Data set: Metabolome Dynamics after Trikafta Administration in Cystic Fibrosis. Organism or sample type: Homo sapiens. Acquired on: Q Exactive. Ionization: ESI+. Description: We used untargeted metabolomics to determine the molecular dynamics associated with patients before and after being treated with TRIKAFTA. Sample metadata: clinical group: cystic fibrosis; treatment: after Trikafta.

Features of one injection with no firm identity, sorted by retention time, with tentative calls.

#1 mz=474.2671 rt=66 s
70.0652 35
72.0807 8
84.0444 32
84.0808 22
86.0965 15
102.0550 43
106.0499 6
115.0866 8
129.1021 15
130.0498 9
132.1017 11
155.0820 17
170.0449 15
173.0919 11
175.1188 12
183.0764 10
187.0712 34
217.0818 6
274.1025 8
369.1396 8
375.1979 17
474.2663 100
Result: Small ions: 173.0919 C7H13N2O3+, 170.0449 C7H8NO4+, 155.0820 C7H11N2O2+, 132.1017 C6H14NO2+, 130.0498 C5H8NO3+, 129.1021 C6H13N2O+, 115.0866 C5H11N2O+, 106.0499 C3H8NO3+, 102.0550 C4H8NO2+, 86.0965 C5H12N+, 84.0808 C5H10N+, 84.0444 C4H6NO+, 72.0807 C4H10N+, 70.0652 C4H8N+. No confident formula. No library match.

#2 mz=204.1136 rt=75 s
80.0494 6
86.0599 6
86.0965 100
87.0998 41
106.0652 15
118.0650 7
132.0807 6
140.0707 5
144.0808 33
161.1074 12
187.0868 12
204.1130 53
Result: Best ion formula, uncertain: C11H14N3O+.

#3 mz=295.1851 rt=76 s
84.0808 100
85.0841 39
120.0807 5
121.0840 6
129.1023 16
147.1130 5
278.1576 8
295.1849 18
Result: [M+H]+ of C15H23N3O3; a weak lead is Lysylphenylalanine, NCCCCC(N)C(=O)NC(Cc1ccccc1)C(=O)O or something close to it. Likely class: Carboxylic acids and derivatives. What was isolated is the M+1 isotope of that ion.

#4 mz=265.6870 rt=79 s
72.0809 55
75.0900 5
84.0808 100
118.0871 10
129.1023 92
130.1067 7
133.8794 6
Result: No confident formula. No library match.

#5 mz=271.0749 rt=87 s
96.0443 4 C5H6NO+
140.0165 100 C6H6NOS+
166.0320 13 C8H8NOS+
182.0270 36 C8H8NO2S+ (piece *Sc1cc(NC(C)=O)ccc1O)
208.0427 20 C10H10NO2S+
225.0703 5
254.0479 5 C11H12NO4S+
271.0749 10 C11H15N2O4S+ precursor
Result: Likely 3-(Cystein-S-yl)paracetamol, CC(=O)Nc1ccc(O)c(SCC(N)C(=O)O)c1 (C11H14N2O4S, [M+H]+).
Chance of each structure for C11H14N2O4S [M+H]+: 3-(Cystein-S-yl)paracetamol, CC(=O)Nc1ccc(O)c(SCC(N)C(=O)O)c1 0.75; CC(=O)Nc1ccc(O)cc1SCC(N)C(=O)O 0.04; none of these 0.21

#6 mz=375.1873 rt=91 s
55.9774 6
56.0497 9 C3H6N+
70.0653 13 C4H8N+
72.0807 26 C4H10N+
73.0280 6 C3H5O2+
84.0444 100 C4H6NO+
84.0808 18 C5H10N+
86.0963 41 C5H12N+
88.0394 7 C3H6NO2+
101.0714 12 C4H9N2O+
102.0549 19 C4H8NO2+
118.0863 21 C5H12NO2+
129.0658 18 C5H9N2O2+
129.1030 10 C6H13N2O+
130.0500 62 C5H8NO3+
141.1024 8 C7H13N2O+
147.0762 80 C5H11N2O3+
166.0987 6
183.1126 16 C9H15N2O2+
201.1237 35 C9H17N2O3+
240.0980 17 C10H14N3O4+
357.1775 8 C15H25N4O6+
Result: [M+H]+ of C15H26N4O7; a weak lead is Leu-Asp-Gln, CC(C)CC(N)C(=O)NC(CC(=O)O)C(=O)NC(CCC(N)=O)C(=O)O or something close to it.

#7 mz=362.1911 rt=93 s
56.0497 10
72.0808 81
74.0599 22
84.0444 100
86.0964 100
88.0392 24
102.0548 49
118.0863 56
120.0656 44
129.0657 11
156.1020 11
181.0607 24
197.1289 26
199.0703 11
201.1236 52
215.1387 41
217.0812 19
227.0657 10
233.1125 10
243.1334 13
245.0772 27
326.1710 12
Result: Neutral losses: 2 H2O to 326.1710. Small ions: 156.1020 C8H14NO2+, 129.0657 C5H9N2O2+, 120.0656 C4H10NO3+, 118.0863 C5H12NO2+, 102.0548 C4H8NO2+, 88.0392 C3H6NO2+, 86.0964 C5H12N+, 84.0444 C4H6NO+, 74.0599 C3H8NO+, 72.0808 C4H10N+, 56.0497 C3H6N+. No confident formula. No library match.

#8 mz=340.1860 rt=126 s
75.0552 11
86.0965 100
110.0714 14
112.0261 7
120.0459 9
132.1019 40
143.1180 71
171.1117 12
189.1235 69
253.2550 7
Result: Small ions: 143.1180 C7H15N2O+, 132.1019 C6H14NO2+, 110.0714 C5H8N3+, 86.0965 C5H12N+, 75.0552 C2H7N2O+. Candidate ion formulas, none certain: C16H26N3O5+ (score 0.15, explains 77%). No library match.
